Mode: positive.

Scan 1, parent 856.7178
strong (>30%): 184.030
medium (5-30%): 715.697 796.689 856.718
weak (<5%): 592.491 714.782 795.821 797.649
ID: Tentative composition C50H99NO7P+. This scan alone may not settle the call. Estimated probability 0.72. Retention 1493 s.
Peak assignments: 184.030: C8H9O3P+•; 715.697: C48H91O3+; 856.718: C50H99NO7P+ precursor

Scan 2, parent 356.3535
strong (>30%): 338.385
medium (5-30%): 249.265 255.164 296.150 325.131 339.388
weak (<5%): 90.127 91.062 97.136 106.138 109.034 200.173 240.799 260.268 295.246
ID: Ion formula C22H46NO2+; adduct and structure open. This scan alone may not settle the call. Some main peaks are unassigned, so the spectrum may be mixed. Retention 1495 s.

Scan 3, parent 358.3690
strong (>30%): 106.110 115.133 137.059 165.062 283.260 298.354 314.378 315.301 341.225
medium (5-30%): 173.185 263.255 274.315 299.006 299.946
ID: Tentative composition C22H48NO2+. Some main peaks are unassigned, so the spectrum may be mixed. Retention 1497 s.

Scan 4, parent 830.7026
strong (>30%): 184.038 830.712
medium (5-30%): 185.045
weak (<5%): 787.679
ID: C48H97NO7P+; most likely C48H96NO7P as [M+H]+. No structure assigned. This scan alone may not settle the call. Estimated probability 0.87. Retention 1499 s.
Peak assignments: 184.038: C4H11NO5P+; 830.712: C48H97NO7P+ precursor

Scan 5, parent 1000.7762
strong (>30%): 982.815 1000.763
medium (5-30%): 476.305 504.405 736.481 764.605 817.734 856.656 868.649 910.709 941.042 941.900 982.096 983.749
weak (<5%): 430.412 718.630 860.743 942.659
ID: Tentative composition C60H107NO8P+. This scan alone may not settle the call. Retention 1496 s.

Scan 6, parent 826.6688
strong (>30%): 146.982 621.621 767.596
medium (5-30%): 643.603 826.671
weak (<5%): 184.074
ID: C46H94NNaO7P+; most likely C46H94NO7P as [M+Na]+. No structure assigned. Estimated probability 0.78. Retention 1498 s.
Peak assignments: 146.982: C2H5NaO4P+; 621.621: C41H81O3+; 643.603: C41H80NaO3+; 767.596: C43H85NaO7P+ (loss of C3H9N); 826.671: C46H94NNaO7P+ precursor

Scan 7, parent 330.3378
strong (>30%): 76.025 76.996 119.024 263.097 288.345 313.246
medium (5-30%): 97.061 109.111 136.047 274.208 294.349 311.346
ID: Tentative composition C20H44NO2+. Some main peaks are unassigned, so the spectrum may be mixed. Retention 1492 s.

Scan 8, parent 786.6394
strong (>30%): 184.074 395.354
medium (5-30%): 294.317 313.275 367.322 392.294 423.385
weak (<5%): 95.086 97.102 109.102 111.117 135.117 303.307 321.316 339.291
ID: Tentatively the lipid PE O-40:2 (C45H88NO7P, [M+H]+). Estimated probability 0.55. Retention 1493 s.
Peak assignments: 95.086: C7H11+; 97.102: C7H13+; 184.074: C5H15NO4P+; 294.317: C20H40N+; 313.275: C19H37O3+; 321.316: C22H41O+; 367.322: C23H43O3+; 392.294: C20H43NO4P+; 395.354: C25H47O3+; 423.385: C27H51O3+

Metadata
Organism: Homo sapiens
Acquired on: LTQ Orbitrap Velos
Study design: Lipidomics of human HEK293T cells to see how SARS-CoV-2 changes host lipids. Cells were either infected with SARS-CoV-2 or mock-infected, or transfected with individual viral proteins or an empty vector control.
Sample: treatment: viral protein NSP5 C145A mutant plasmid; time: 48 h; strain: HEK293T; material: cells
Title: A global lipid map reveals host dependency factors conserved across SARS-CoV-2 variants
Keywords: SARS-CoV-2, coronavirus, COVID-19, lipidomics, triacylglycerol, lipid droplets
